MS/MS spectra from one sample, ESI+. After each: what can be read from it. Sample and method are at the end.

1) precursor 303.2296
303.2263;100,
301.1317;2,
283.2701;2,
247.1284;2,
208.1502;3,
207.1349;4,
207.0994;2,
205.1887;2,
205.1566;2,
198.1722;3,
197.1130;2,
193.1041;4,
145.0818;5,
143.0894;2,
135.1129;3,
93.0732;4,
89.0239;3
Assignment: The ion is C18H32NaO2+. This ion alone may not settle the call. Retention 7.3 min.

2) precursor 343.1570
341.2202;2,
341.0816;2,
284.2896;2,
283.2586;2,
282.2798;6,
164.0773;15,
163.0753;100 = C10H11O2+ (loss of C10H12O3),
163.0273;3,
162.9886;2,
117.1065;2,
106.0375;3,
105.0346;16 = C7H5O+,
78.0702;2
Assignment: Likely Di(propylene glycol) dibenzoate, CC(COCC(C)OC(=O)c1ccccc1)OC(=O)c1ccccc1 or a close isomer (C20H22O5, [M+H]+). Class: Benzene and substituted derivatives. A better scan would help confirm this. Retention 7.3 min.
Possible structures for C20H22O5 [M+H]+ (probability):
Di(propylene glycol) dibenzoate, CC(COCC(C)OC(=O)c1ccccc1)OC(=O)c1ccccc1, p=35%
2-(2-benzoyloxypropoxy)propyl benzoate, CC(COC(=O)c1ccccc1)OCC(C)OC(=O)c1ccccc1, p=8%
3-(3-benzoyloxypropoxy)propyl benzoate, O=C(OCCCOCCCOC(=O)c1ccccc1)c1ccccc1, p=7%
2-(1-benzoyloxypropan-2-yloxy)propyl benzoate, CC(COC(=O)c1ccccc1)OC(C)COC(=O)c1ccccc1, p=6%
something else, p=44%

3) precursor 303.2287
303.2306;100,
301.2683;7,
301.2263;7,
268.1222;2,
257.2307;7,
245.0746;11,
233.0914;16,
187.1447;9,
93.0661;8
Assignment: The ion is C18H32NaO2+. This ion alone may not settle the call. Retention 7.4 min.

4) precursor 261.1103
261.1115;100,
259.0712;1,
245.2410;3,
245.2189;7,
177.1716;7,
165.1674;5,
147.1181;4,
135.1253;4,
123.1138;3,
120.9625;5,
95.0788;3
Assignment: Ion formula probably C13H18NaO4+. This ion alone may not settle the call. Retention 7.4 min.

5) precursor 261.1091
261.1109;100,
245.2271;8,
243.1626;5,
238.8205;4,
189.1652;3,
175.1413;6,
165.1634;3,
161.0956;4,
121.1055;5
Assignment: The ion is C13H18NaO4+. This ion alone may not settle the call. Retention 7.4 min.

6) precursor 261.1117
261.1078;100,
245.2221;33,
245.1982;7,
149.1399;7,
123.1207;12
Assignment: The ion is C13H18NaO4+. This ion alone may not settle the call. Retention 7.4 min.

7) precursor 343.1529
341.3040;19,
341.1858;2,
341.0589;4,
326.2484;3,
305.2663;4,
282.2715;4,
279.2420;4,
239.1882;4,
203.1846;3,
203.0854;4,
183.1756;5,
183.0724;5,
181.1533;4,
176.1052;5,
171.1189;4,
164.0770;11,
164.0580;4,
163.0768;100 = C10H11O2+ (loss of C10H12O3),
118.1086;2,
107.0795;6,
105.0707;4,
105.0327;15 = C7H5O+
Assignment: Likely Di(propylene glycol) dibenzoate, CC(COCC(C)OC(=O)c1ccccc1)OC(=O)c1ccccc1 or a close isomer (C20H22O5, [M+H]+). Class: Benzene and substituted derivatives. A better scan would help confirm this. Retention 7.4 min.
Possible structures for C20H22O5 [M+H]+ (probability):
Di(propylene glycol) dibenzoate, CC(COCC(C)OC(=O)c1ccccc1)OC(=O)c1ccccc1, p=39%
2-(2-benzoyloxypropoxy)propyl benzoate, CC(COC(=O)c1ccccc1)OCC(C)OC(=O)c1ccccc1, p=9%
3-(3-benzoyloxypropoxy)propyl benzoate, O=C(OCCCOCCCOC(=O)c1ccccc1)c1ccccc1, p=8%
2-(1-benzoyloxypropan-2-yloxy)propyl benzoate, CC(COC(=O)c1ccccc1)OC(C)COC(=O)c1ccccc1, p=7%
something else, p=37%

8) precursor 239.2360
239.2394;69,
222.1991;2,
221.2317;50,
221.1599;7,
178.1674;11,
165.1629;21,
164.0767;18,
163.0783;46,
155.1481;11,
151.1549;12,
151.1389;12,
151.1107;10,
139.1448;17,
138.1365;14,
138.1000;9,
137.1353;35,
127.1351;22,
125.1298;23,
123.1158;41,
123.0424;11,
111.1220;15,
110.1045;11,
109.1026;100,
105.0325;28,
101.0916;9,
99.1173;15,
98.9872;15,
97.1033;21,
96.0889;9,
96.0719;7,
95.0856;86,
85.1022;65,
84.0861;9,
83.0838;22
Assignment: The ion is C16H31O+. A better scan would help confirm this. Retention 7.6 min.

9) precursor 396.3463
396.3442;85 = C24H46NO3+ precursor,
394.3267;2,
379.3001;2,
378.3407;9 = C24H44NO2+ (loss of H2O),
351.3477;4,
350.3460;13,
350.2356;3,
265.2509;4,
247.2448;3,
189.0125;2,
187.0289;3,
164.0787;2,
143.0743;2,
137.1308;3,
133.1080;5,
132.1029;100 = C6H14NO2+,
132.0570;3,
97.0691;3,
95.0865;3,
93.0748;2,
87.1010;3,
86.0978;17 = C5H12N+
Assignment: Ion C24H46NO3+, likely [M+H]+ of C24H45NO3; structure open. Class: Carboxylic acids and derivatives. Retention 7.7 min.

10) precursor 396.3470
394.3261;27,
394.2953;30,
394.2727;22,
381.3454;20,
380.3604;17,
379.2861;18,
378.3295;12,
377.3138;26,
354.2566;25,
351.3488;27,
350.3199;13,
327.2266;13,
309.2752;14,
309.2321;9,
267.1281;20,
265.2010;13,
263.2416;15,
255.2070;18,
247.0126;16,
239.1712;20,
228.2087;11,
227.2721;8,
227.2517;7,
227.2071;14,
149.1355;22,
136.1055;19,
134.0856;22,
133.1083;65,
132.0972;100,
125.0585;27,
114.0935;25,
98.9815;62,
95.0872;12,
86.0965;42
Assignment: Small ions: 95.0872 C7H11+, 86.0965 C5H12N+. Commonly read as 86.0965 (leucine or isoleucine immonium), though other structures fit. Retention 7.7 min.

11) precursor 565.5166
563.4240;5,
563.3509;4,
562.4669;3,
548.5222;5,
547.5105;10 = C36H67O3+ (loss of H2O),
529.5017;10 = C36H65O2+ (loss of 2 H2O),
529.4589;3,
309.2767;9 = C20H37O2+,
285.2611;2,
284.2650;18,
283.2629;100 = C18H35O2+,
266.2573;14,
266.1848;3,
265.2514;73 = C18H33O+,
247.2444;20 = C18H31+,
241.2035;3,
227.2041;7,
223.1393;2,
213.1838;4 = C13H25O2+,
207.1341;3,
201.1757;3,
200.1767;12,
199.1688;100 = C12H23O2+,
191.1803;2,
179.1781;3,
177.1632;3,
173.1501;2,
172.1405;10,
171.1369;79 = C10H19O2+,
167.1372;6,
153.1303;3,
137.1383;4,
135.1124;3,
109.0992;3,
107.0873;4,
97.1010;3
Assignment: Ion formula probably C36H69O4+. Class: Fatty Acyls. Retention 7.8 min.

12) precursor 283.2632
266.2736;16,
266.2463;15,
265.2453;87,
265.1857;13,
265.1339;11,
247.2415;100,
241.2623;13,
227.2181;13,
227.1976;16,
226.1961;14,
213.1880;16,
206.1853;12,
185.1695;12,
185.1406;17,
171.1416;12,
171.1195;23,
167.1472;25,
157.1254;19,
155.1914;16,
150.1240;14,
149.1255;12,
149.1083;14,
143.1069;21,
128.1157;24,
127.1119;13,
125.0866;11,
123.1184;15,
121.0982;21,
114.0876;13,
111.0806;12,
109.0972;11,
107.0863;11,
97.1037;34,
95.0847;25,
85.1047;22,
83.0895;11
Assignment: Ion formula probably C18H35O2+. May be an in-source fragment. Some main peaks are unassigned, so the spectrum may be mixed. Retention 7.9 min.

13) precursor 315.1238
313.3369;23,
313.2571;5,
297.2789;5,
193.0565;5,
171.1046;7,
150.0620;12,
149.0615;100 = C9H9O2+ (piece *CCOC(=O)c1ccccc1),
149.0035;7,
105.0338;9 = C7H5O+ benzoyl
Assignment: [M+H]+ of C18H18O5, probably Diethylene glycol dibenzoate, O=C(OCCOCCOC(=O)c1ccccc1)c1ccccc1. Retention 7.9 min.
Possible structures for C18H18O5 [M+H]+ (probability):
Diethylene glycol dibenzoate, O=C(OCCOCCOC(=O)c1ccccc1)c1ccccc1, p=85%
something else, p=15%

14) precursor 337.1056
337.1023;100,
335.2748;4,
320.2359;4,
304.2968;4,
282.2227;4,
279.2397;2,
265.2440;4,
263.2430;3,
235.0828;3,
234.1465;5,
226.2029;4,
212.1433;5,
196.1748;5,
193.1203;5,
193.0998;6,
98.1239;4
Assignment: Ion formula probably C18H18NaO5+. This ion alone may not settle the call. Retention 8.2 min.

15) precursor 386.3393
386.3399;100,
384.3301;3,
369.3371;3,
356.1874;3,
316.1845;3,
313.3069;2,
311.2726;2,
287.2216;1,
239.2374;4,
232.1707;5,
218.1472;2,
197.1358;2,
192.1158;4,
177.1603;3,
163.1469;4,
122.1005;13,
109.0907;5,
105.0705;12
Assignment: The ion is C26H44NO+. Retention 8.2 min.

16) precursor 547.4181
228.2032;12,
227.2016;100 = C14H27O2+,
199.1752;7,
172.1422;13,
171.1389;84 = C10H19O2+,
171.0904;3
Assignment: [M+H]+ of C30H58O8; a weak lead is CCCCCCCCCCCC(=O)OCCOCCOCCOCCOCCOC(=O)CCCCCCC or something close to it. Class: Glycerolipids. Retention 8.3 min.
Possible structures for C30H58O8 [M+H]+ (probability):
CCCCCCCCCCCC(=O)OCCOCCOCCOCCOCCOC(=O)CCCCCCC, p=70%
CCCCCCCCCCCC(=O)OCCOCCOCCOCCOCCOC(=O)C(CC)CCCC, p=8%
something else, p=22%

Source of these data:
Source given for the study: environmental samples
Mass spectrometer: maXis
Study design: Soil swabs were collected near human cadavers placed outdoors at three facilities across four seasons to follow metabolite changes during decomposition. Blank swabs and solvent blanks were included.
Setting: temperate forest facility
Treatment: cadaver decomposition
Method: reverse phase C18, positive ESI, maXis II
Material: soil swab near human cadaver
Study: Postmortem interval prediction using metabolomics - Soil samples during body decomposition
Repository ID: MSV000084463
